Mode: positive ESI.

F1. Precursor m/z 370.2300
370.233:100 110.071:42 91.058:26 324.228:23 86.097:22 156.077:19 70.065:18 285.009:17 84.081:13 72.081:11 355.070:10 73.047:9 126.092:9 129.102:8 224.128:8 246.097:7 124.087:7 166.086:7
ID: Fragment formulas: 324.228 C17H30N3O3+, 110.071 C5H8N3+, 86.097 C5H12N+. Ion formula probably C18H32N3O5+. tR 2.1 min.

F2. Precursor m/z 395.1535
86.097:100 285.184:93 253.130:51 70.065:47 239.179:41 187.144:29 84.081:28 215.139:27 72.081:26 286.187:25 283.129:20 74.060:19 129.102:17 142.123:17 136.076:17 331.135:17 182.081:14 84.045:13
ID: Losses from the precursor: CH2O2 + H2O to 331.135. Fragments with one fitting formula: 86.097 C5H12N+, 84.081 C5H10N+, 84.045 C4H6NO+, 74.060 C3H8NO+, 72.081 C4H10N+, 70.065 C4H8N+. tR 1.9 min.

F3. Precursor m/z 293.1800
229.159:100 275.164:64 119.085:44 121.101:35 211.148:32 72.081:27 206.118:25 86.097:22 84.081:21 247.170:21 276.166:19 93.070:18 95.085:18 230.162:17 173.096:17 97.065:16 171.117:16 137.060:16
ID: Fragments with one fitting formula: 171.117 C13H15+, 121.101 C9H13+, 119.085 C9H11+, 95.085 C7H11+, 93.070 C7H9+, 86.097 C5H12N+, 84.081 C5H10N+, 72.081 C4H10N+. tR 2.3 min.

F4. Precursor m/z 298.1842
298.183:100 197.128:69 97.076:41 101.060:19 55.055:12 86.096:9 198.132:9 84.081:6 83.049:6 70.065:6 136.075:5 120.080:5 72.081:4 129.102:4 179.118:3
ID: Ion formula probably C15H25N2O4+. The selected precursor is its M+1 isotope peak. tR 1.8 min.

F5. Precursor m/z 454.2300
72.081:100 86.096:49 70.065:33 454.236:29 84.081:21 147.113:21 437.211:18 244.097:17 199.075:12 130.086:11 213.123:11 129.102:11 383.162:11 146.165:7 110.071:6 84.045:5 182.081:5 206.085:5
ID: Tentative formulas, best first: C20H32N5O7+, score 0.08. Fragments with one fitting formula: 146.165 C7H20N3+, 86.096 C5H12N+, 84.081 C5H10N+, 84.045 C4H6NO+, 72.081 C4H10N+, 70.065 C4H8N+. tR 1.9 min.

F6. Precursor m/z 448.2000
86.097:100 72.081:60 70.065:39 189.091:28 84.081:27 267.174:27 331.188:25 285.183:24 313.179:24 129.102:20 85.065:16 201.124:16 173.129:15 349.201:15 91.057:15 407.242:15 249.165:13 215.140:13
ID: Fragments with one fitting formula: 86.097 C5H12N+, 84.081 C5H10N+, 72.081 C4H10N+, 70.065 C4H8N+. tR 2.0 min.

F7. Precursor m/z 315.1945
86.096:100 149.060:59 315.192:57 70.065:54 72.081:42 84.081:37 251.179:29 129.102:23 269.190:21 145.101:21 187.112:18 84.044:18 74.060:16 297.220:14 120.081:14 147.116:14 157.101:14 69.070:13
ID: Losses from the precursor: CH2O2 to 269.190, CH2O2 + H2O to 251.179. Fragments with one fitting formula: 145.101 C11H13+, 120.081 C8H10N+, 86.096 C5H12N+, 84.081 C5H10N+, 84.044 C4H6NO+, 74.060 C3H8NO+, 72.081 C4H10N+, 70.065 C4H8N+. tR 2.0 min.

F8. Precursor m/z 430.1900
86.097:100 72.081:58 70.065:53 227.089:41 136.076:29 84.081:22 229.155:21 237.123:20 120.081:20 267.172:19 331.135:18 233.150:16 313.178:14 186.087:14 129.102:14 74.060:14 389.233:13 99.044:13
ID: Fragments with one fitting formula: 120.081 C8H10N+, 86.097 C5H12N+, 84.081 C5H10N+, 74.060 C3H8NO+, 72.081 C4H10N+, 70.065 C4H8N+. tR 2.3 min.

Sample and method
Species: Rattus norvegicus
Mass spectrometer: Q Exactive
Material: feces
Data set: ONR RatStudy
Keywords: Sleep Deprivation
